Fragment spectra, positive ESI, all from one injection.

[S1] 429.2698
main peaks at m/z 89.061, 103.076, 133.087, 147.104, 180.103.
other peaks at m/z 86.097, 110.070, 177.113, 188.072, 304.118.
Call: Small ions: 133.087 C6H13O3+, 103.076 C5H11O2+, 89.061 C4H9O2+, 86.097 C5H12N+. Commonly read as 133.087 (polyethylene glycol unit), 89.061 (polyethylene glycol unit), though other structures fit. RT 3.3 min.

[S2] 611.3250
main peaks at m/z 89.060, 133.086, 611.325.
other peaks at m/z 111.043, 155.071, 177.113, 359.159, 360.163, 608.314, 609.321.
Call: Small ions: 155.071 C8H11O3+, 89.060 C4H9O2+. Commonly read as 89.060 (polyethylene glycol unit), though other structures fit. RT 3.8 min.

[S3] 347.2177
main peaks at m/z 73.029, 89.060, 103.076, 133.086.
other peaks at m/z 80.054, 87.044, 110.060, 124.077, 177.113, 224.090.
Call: Small ions: 103.076 C5H11O2+, 89.060 C4H9O2+, 87.044 C4H7O2+, 73.029 C3H5O2+. Commonly read as 89.060 (polyethylene glycol unit), though other structures fit. Candidate ion formulas, none certain: C16H31N2O6+ (score 0.30, explains 80%). RT 3.8 min.

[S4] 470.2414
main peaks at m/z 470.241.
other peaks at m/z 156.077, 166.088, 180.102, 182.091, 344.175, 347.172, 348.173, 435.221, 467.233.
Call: Small ions: 166.088 C9H12NO2+. RT 3.7 min.

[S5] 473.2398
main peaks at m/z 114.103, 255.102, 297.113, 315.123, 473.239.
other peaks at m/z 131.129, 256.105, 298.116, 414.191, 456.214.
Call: Neutral losses: NH3 to 456.214. Candidate ion formulas, none certain: C24H33N4O6+ (score 0.75, explains 90%). Top candidate: [M+H]+ of C24H32N4O6. Under C24H33N4O6+: fragment formulas: 456.214 C24H30N3O6+, 414.191 C23H28NO6+, 315.123 C18H19O5+, 297.113 C18H17O4+, 255.102 C16H15O3+, 131.129 C5H15N4+, 114.103 C5H12N3+. RT 3.3 min.

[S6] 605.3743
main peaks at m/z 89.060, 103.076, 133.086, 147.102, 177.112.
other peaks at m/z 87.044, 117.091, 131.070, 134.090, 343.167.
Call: Tentatively COCCOCCOCCOCCOCCOCCOCCOCCOCCOCCOCCOCCOCCO (C27H56O14, [M+H]+). Likely class: Organooxygen compounds. (p = 0.60). RT 3.6 min.
Ranked candidates for C27H56O14 [M+H]+: COCCOCCOCCOCCOCCOCCOCCOCCOCCOCCOCCOCCOCCO: 0.60; something else: 0.40
Annotated peaks: 87.044 = C4H7O2+; 89.060 = C4H9O2+; 103.076 = C5H11O2+; 117.091 = C6H13O2+; 131.070 = C6H11O3+; 133.086 = C6H13O3+; 147.102 = C7H15O3+; 177.112 = C8H17O4+

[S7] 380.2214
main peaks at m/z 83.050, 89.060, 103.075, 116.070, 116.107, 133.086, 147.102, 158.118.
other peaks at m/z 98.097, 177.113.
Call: Small ions: 158.118 C8H16NO2+, 116.107 C6H14NO+, 116.070 C5H10NO2+, 98.097 C6H12N+, 89.060 C4H9O2+, 83.050 C5H7O+. Commonly read as 89.060 (polyethylene glycol unit), though other structures fit. Candidate ion formulas, none certain: C16H34N3O5S+ (score 0.12, explains 98%). RT 3.8 min.

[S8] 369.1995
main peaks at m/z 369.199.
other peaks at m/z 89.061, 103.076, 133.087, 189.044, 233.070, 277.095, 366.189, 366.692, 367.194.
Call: Small ions: 133.087 C6H13O3+, 103.076 C5H11O2+. Commonly read as 133.087 (polyethylene glycol unit), though other structures fit. RT 3.8 min.

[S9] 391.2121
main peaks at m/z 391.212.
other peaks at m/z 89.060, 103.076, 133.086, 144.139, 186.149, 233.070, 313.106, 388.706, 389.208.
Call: Small ions: 144.139 C8H18NO+, 103.076 C5H11O2+, 89.060 C4H9O2+. Commonly read as 89.060 (polyethylene glycol unit), though other structures fit. RT 3.8 min.

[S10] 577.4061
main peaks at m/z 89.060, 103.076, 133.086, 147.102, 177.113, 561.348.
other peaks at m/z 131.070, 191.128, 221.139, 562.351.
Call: Small ions: 133.086 C6H13O3+, 89.060 C4H9O2+. Commonly read as 133.086 (polyethylene glycol unit), 89.060 (polyethylene glycol unit), though other structures fit. Candidate ion formulas, none certain: C29H57N2O9+ (score 0.36, explains 80%). RT 3.5 min.

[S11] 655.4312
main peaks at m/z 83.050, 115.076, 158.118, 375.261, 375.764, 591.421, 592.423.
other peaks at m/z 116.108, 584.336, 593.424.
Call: Small ions: 116.108 C6H14NO+, 83.050 C5H7O+. RT 3.6 min.

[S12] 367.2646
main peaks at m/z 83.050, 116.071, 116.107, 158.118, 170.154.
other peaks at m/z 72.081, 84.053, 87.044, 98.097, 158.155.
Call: Small ions: 158.155 C9H20NO+, 116.071 C5H10NO2+, 98.097 C6H12N+, 87.044 C4H7O2+, 83.050 C5H7O+, 72.081 C4H10N+. RT 3.9 min.

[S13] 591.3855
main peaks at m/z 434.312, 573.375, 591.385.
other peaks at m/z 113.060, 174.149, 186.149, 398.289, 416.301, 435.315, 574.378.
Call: Neutral losses: H2O to 573.375. Small ions: 113.060 C6H9O2+. RT 3.3 min.

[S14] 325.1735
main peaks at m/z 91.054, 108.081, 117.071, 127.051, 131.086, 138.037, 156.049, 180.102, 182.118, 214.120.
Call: Small ions: 131.086 C10H11+, 127.051 C5H7N2O2+, 117.071 C9H9+, 108.081 C7H10N+, 91.054 C7H7+. Commonly read as 91.054 (benzyl or tropylium), though other structures fit. RT 3.7 min.

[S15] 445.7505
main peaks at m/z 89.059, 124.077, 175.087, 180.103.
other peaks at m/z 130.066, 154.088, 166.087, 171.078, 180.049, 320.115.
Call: Small ions: 130.066 C9H8N+, 124.077 C7H10NO+, 89.059 C4H9O2+. Commonly read as 130.066 (indole methylene), 89.059 (polyethylene glycol unit), though other structures fit. RT 3.7 min.

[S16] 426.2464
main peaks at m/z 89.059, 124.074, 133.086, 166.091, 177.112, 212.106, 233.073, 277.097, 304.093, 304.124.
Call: Small ions: 89.059 C4H9O2+. Commonly read as 89.059 (polyethylene glycol unit), though other structures fit. RT 3.7 min.

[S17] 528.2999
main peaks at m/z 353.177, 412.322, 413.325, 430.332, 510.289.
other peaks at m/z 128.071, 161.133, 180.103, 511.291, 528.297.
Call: Likely formula C27H45NO7S ([M+H]+, ion C27H46NO7S+). RT 3.7 min.

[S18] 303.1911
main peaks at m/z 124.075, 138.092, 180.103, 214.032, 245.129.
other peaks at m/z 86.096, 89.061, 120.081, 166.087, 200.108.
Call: Small ions: 89.061 C4H9O2+, 86.096 C5H12N+. Commonly read as 89.061 (polyethylene glycol unit), though other structures fit. RT 3.6 min.

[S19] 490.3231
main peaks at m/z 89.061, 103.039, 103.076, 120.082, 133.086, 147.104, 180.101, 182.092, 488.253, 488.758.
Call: Tentative composition C21H48NO11+. RT 3.4 min.

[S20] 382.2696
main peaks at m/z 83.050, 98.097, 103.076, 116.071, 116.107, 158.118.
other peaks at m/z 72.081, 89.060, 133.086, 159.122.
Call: Small ions: 133.086 C6H13O3+, 116.071 C5H10NO2+, 98.097 C6H12N+, 89.060 C4H9O2+, 83.050 C5H7O+, 72.081 C4H10N+. Candidate ion formulas, none certain: C20H36N3O4+ (score 0.12, explains 90%). RT 3.8 min.

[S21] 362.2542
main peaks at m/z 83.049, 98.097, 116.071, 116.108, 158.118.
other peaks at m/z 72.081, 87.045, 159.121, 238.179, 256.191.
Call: Candidate ion formulas, none certain: C18H36NO6+ (score 0.76, explains 81%). Under C18H36NO6+: assigned ions: 256.191 C14H26NO3+, 158.118 C8H16NO2+, 87.045 C4H7O2+, 83.049 C5H7O+. RT 3.4 min.

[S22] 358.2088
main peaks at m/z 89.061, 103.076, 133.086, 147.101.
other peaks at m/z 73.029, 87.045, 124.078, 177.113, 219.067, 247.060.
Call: Small ions: 103.076 C5H11O2+, 89.061 C4H9O2+, 87.045 C4H7O2+, 73.029 C3H5O2+. Commonly read as 89.061 (polyethylene glycol unit), though other structures fit. Candidate ion formulas, none certain: C14H32NO9+ (score 0.15, explains 70%). RT 3.8 min.

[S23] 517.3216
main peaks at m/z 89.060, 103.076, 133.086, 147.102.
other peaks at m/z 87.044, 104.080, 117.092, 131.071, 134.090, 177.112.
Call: Tentatively COCCOCCOCCOCCOCCOCCOCCOCCOCCOCCOCCO (C23H48O12, [M+H]+). Likely class: Organooxygen compounds. (p = 0.70). RT 3.5 min.
Ranked candidates for C23H48O12 [M+H]+: COCCOCCOCCOCCOCCOCCOCCOCCOCCOCCOCCO: 0.70; something else: 0.30
Annotated peaks: 87.044 = C4H7O2+; 89.060 = C4H9O2+; 103.076 = C5H11O2+; 117.092 = C6H13O2+; 131.071 = C6H11O3+; 133.086 = C6H13O3+; 147.102 = C7H15O3+; 177.112 = C8H17O4+

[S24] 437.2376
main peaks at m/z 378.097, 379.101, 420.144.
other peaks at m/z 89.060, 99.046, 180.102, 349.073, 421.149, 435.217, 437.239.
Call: Small ions: 89.060 C4H9O2+. RT 3.7 min.

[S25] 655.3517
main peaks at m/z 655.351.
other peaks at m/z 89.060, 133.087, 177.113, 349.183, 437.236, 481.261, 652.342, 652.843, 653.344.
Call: Small ions: 133.087 C6H13O3+, 89.060 C4H9O2+. Commonly read as 133.087 (polyethylene glycol unit), 89.060 (polyethylene glycol unit), though other structures fit. RT 3.9 min.

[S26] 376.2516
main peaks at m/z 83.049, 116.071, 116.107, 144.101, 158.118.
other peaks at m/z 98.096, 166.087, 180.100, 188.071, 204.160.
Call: Small ions: 116.071 C5H10NO2+, 98.096 C6H12N+. RT 3.2 min.

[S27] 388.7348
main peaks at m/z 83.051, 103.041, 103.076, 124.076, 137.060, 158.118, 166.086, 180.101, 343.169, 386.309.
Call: Small ions: 103.076 C5H11O2+. RT 3.9 min.

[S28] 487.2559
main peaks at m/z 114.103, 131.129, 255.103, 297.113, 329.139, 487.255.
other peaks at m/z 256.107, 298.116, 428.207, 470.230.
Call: Likely formula C25H34N4O6 ([M+H]+, ion C25H35N4O6+). (p = 0.84). RT 3.7 min.
Annotated peaks: 114.103 = C5H12N3+; 131.129 = C5H15N4+; 255.103 = C16H15O3+; 297.113 = C18H17O4+; 329.139 = C19H21O5+; 428.207 = C24H30NO6+; 470.230 = C25H32N3O6+; 487.255 = C25H35N4O6+ (precursor)

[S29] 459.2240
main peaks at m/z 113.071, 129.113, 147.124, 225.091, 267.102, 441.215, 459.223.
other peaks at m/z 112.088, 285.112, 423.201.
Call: Likely formula C23H30N4O6 ([M+H]+, ion C23H31N4O6+). (p = 0.83). RT 3.2 min.
Annotated peaks: 112.088 = C5H10N3+; 113.071 = C5H9N2O+; 129.113 = C5H13N4+; 147.124 = C5H15N4O+; 225.091 = C15H13O2+; 267.102 = C17H15O3+; 285.112 = C17H17O4+; 441.215 = C23H29N4O5+; 459.223 = C23H31N4O6+ (precursor)

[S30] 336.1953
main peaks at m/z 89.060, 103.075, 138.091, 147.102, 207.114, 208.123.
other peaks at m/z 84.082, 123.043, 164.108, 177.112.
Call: Small ions: 164.108 C10H14NO+, 147.102 C7H15O3+, 89.060 C4H9O2+, 84.082 C5H10N+. Commonly read as 89.060 (polyethylene glycol unit), 84.082 (lysine or pipecolate immonium), though other structures fit. RT 3.7 min.

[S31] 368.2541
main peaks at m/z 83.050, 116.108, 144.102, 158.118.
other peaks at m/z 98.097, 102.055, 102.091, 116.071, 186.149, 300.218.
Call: Small ions: 144.102 C7H14NO2+, 116.108 C6H14NO+, 116.071 C5H10NO2+, 102.055 C4H8NO2+, 98.097 C6H12N+, 83.050 C5H7O+. Candidate ion formulas, none certain: C19H34N3O4+ (score 0.16, explains 94%). RT 3.5 min.

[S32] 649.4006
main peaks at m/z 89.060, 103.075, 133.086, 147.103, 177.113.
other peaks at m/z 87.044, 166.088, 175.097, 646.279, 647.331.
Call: Tentatively COCCOCCOCCOCCOCCOCCOCCOCCOCCOCCOCCOCCOCCOCCO (C29H60O15, [M+H]+). (p = 0.66). RT 3.7 min.
Ranked candidates for C29H60O15 [M+H]+: COCCOCCOCCOCCOCCOCCOCCOCCOCCOCCOCCOCCOCCOCCO: 0.66; something else: 0.34
Annotated peaks: 87.044 = C4H7O2+; 89.060 = C4H9O2+; 103.075 = C5H11O2+; 133.086 = C6H13O3+; 147.103 = C7H15O3+; 175.097 = C8H15O4+; 177.113 = C8H17O4+

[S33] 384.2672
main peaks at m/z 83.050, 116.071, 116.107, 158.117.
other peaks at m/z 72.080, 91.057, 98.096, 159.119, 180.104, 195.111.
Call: Small ions: 116.071 C5H10NO2+, 98.096 C6H12N+, 83.050 C5H7O+. RT 3.3 min.

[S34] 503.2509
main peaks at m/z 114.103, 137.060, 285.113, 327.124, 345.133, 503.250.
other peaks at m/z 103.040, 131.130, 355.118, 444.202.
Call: Likely formula C25H34N4O7 ([M+H]+, ion C25H35N4O7+). (p = 0.73). RT 3.4 min.
Annotated peaks: 103.040 = C4H7O3+; 114.103 = C5H12N3+; 131.130 = C5H15N4+; 137.060 = C8H9O2+; 285.113 = C17H17O4+; 327.124 = C19H19O5+; 345.133 = C19H21O6+; 355.118 = C20H19O6+; 444.202 = C24H30NO7+; 503.250 = C25H35N4O7+ (precursor)

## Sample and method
Species: Homo sapiens
Acquired on: maXis
Preparation in this study: Feces extracted in 50% MeOH with sulfamethazine, diluted 10x, C18 reversed-phase UHPLC on a Bruker maXis Impact QTOF.
Method: C18 RP-UHPLC, Bruker maXis Impact
Extract: 50% methanol
Treatment: no buffer
Clinical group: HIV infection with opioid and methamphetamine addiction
Material: feces
Project: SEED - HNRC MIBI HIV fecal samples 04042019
